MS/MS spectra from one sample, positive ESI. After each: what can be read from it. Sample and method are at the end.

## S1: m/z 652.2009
dominant, over 50%: 205.0495 [C11H9O4+], 207.0650 [C11H11O4+] | major, 15 to 50%: 193.0498 [C10H9O4+], 206.0572 [C11H10O4+•], 335.0909, 379.0815 [C21H15O7+], 567.1293 [C32H23O10+ (CH11NO3 lost)] | minor, 4 to 15%: 175.0392 [C10H7O3+], 319.0595, 333.0758 [C20H13O5+], 351.0858, 361.0703, 411.1102 [C25H17NO5+•], 421.0916 [C23H17O8+]
Annotation?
Ion C33H34NO13+, likely [M+NH4]+ of C33H30O13; structure open. (p = 0.88). RT = 4.9 min

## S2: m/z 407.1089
dominant, over 50%: 201.0522 [C10H10NaO3+] | minor, 4 to 15%: 111.0442 [C6H7O2+], 145.0284 [C9H5O2+], 153.0543 [C8H9O3+], 177.0545 [C10H9O3+], 331.0938 [C19H16NaO4+ (C2H4O3 lost)], 363.1203 [C20H20NaO5+ (CO2 lost)], 379.1160 [C20H20NaO6+ (CO lost)], 407.1100 [C21H20NaO7+ (precursor)] | trace, up to 4%: 83.0501
What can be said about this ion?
Best ion formula, uncertain: C21H20NaO7+. This ion alone may not settle the call. (p = 0.80). RT = 4.9 min

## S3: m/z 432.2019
dominant, over 50%: 149.0597 [C9H9O2+], 207.0651 [C11H11O4+] | major, 15 to 50%: 175.0389 [C10H7O3+], 193.0496 [C10H9O4+] | minor, 4 to 15%: 93.0703 [C7H9+], 121.0650 [C8H9O+], 147.0440 [C9H7O2+], 181.0853
Annotation?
Ion C23H30NO7+, likely [M+NH4]+ of C23H26O7; structure open. (p = 0.88). RT = 5.0 min

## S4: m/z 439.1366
dominant, over 50%: 411.1413 [C21H24NaO7+ (CO lost)] | major, 15 to 50%: 202.0600 [C10H11NaO3+•], 367.1514 [C20H24NaO5+ (C2O3 lost)], 379.1149 [C20H20NaO6+ (C2H4O2 lost)], 439.1363 [C22H24NaO8+ (precursor)] | minor, 4 to 15%: 143.0468 [C8H8NaO+], 335.1251, 347.0888 [C19H16NaO5+ (C3H8O3 lost)]
Best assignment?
Ion C22H24NaO8+, likely [M+Na]+ of C22H24O8; structure open. (p = 0.81). RT = 5.0 min

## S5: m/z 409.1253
dominant, over 50%: 202.0600 [C10H11NaO3+•], 381.1306 [C20H22NaO6+ (CO lost)], 409.1258 [C21H22NaO7+ (precursor)] | major, 15 to 50%: 230.0550 [C11H11NaO4+•] | minor, 4 to 15%: 143.0466 [C8H8NaO+], 174.0651, 203.0675 [C10H12NaO3+], 229.0473 [C11H10NaO4+], 337.1408 [C19H22NaO4+ (C2O3 lost)], 349.1043 [C19H18NaO5+ (C2H4O2 lost)] | trace, up to 4%: 175.0730, 365.1370
Identity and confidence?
Ion C21H22NaO7+, likely [M+Na]+ of C21H22O7; structure open. (p = 0.86). RT = 5.0 min

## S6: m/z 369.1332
dominant, over 50%: 233.0958 [C17H13O+], 277.0858 [C18H13O3+ (C3H8O3 lost)] | major, 15 to 50%: 221.0955, 249.0906 [C17H13O2+], 261.0912 [C18H13O2+], 267.1010, 279.1007, 291.1013 [C19H15O3+ (C2H6O3 lost)], 293.1167, 305.0798, 309.1118, 337.1066 | minor, 4 to 15%: 259.0759 [C18H11O2+], 323.1275 [C20H19O4+ (CH2O2 lost)]
Which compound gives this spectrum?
Ion C21H21O6+, likely [M+H]+ of C21H20O6; structure open. (p = 0.85). RT = 5.0 min.
Structure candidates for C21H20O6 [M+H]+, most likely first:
10% COC(=O)C1=C(C(=O)OC)C2(C3=C(C)C(=O)c4ccccc43)CCC1(C)O2
90% not listed

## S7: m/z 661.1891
dominant, over 50%: 229.0471 [C11H10NaO4+], 245.0420 [C11H10NaO5+], 260.0652 [C12H13NaO5+•] | major, 15 to 50%: 202.0595, 661.1851 [C33H34NaO13+ (precursor)] | minor, 4 to 15%: 218.0557, 228.0397 [C11H9NaO4+•], 234.2195, 244.0344 [C11H9NaO5+•], 423.1022, 435.1032, 472.6535, 629.1561 | trace, up to 4%: 136.0835
What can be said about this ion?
Best ion formula, uncertain: C33H34NaO13+. This ion alone may not settle the call. (p = 0.86). RT = 5.0 min

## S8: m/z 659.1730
dominant, over 50%: 229.0472 [C11H10NaO4+], 659.1743 [C33H32NaO13+ (precursor)] | major, 15 to 50%: 231.0261 [C10H8NaO5+], 246.0500 [C11H11NaO5+•], 452.1067, 453.1158 [C22H22NaO9+] | minor, 4 to 15%: 174.2032, 243.0626 [C12H12NaO4+], 255.0636 [C13H12NaO4+], 351.6618, 435.1053 [C22H20NaO8+], 480.2747, 615.1849 [C32H32NaO11+ (CO2 lost)], 641.1625 [C33H30NaO12+ (H2O lost)]
What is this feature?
Ion C33H32NaO13+, likely [M+Na]+ of C33H32O13; structure open. This ion alone may not settle the call. (p = 0.86). RT = 5.0 min

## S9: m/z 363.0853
dominant, over 50%: 303.0649 [C19H11O4+ (C2H4O2 lost)] | major, 15 to 50%: 275.0699 [C18H11O3+ (C3H4O3 lost)], 331.0598 [C20H11O5+ (CH4O lost)], 363.0860 [C21H15O6+ (precursor)] | minor, 4 to 15%: 191.0854 [C15H11+], 219.0803 [C16H11O+], 247.0752 [C17H11O2+] | trace, up to 4%: 335.0909
Best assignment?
Best ion formula, uncertain: C21H15O6+. (p = 0.81). RT = 5.1 min

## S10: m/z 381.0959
dominant, over 50%: 275.0699 [C18H11O3+], 303.0649 [C19H11O4+ (C2H6O3 lost)], 331.0598 [C20H11O5+ (CH6O2 lost)], 363.0860 | major, 15 to 50%: 219.0804 [C16H11O+], 247.0751 [C17H11O2+], 307.0959, 335.0910 | minor, 4 to 15%: 191.0853 [C15H11+], 221.0959 [C16H13O+], 277.0855, 293.0806 [C18H13O4+ (C3H4O3 lost)], 353.1015, 381.0964 [C21H17O7+ (precursor)]
What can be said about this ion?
Best ion formula, uncertain: C21H17O7+. (p = 0.66). RT = 5.1 min

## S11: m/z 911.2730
dominant, over 50%: 467.1313 [C23H24NaO9+] | minor, 4 to 15%: 379.1514 [C21H24NaO5+], 391.1151 [C21H20NaO6+], 423.1412 [C22H24NaO7+], 435.1047 [C22H20NaO8+] | trace, up to 4%: 229.0471, 261.0732
What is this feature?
Best ion formula, uncertain: C46H48NaO18+. (p = 0.81). RT = 5.1 min

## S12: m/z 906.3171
dominant, over 50%: 207.0651 [C11H11O4+] | major, 15 to 50%: 175.0389 [C10H7O3+], 193.0495 [C10H9O4+] | minor, 4 to 15%: 147.0440 [C9H7O2+]
What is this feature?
Best ion formula, uncertain: C46H52NO18+. This ion alone may not settle the call. (p = 0.79). RT = 5.1 min

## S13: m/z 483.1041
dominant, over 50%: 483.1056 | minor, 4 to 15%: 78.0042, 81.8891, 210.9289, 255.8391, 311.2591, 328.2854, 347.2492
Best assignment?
Best ion formula, uncertain: C23H24KO9+. This ion alone may not settle the call. RT = 5.1 min

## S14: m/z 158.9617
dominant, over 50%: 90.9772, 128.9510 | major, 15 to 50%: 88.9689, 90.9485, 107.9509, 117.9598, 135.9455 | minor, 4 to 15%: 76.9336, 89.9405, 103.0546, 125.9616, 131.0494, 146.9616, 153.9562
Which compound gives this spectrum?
Likely inorganic or metal-containing ion. (p = 0.80). RT = 5.2 min

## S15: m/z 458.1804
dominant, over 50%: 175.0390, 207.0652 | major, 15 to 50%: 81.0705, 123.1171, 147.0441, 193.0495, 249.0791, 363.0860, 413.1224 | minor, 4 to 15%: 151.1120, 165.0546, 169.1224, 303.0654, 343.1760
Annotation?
Losses from the precursor: C2H7N to 413.1224. Ranked ion formulas (unconfirmed): C24H28NO8+, score 0.73. Assuming C24H28NO8+: fragment formulas: 363.0860 C21H15O6+, 207.0652 C11H11O4+, 193.0495 C10H9O4+, 175.0390 C10H7O3+, 169.1224 C10H17O2+, 165.0546 C9H9O3+, 151.1120 C10H15O+, 147.0441 C9H7O2+, 123.1171 C9H15+, 81.0705 C6H9+. RT = 5.3 min

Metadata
Source: Stachytarpheta cayennensis
Mass spectrometer: Q Exactive
Sample metadata: method: C18 reverse phase, positive mode, Q Exactive; extract: methanol-water (4:1); material: plant; latitude and longitude as deposited: 21.63 N, 158.05 W
Dataset: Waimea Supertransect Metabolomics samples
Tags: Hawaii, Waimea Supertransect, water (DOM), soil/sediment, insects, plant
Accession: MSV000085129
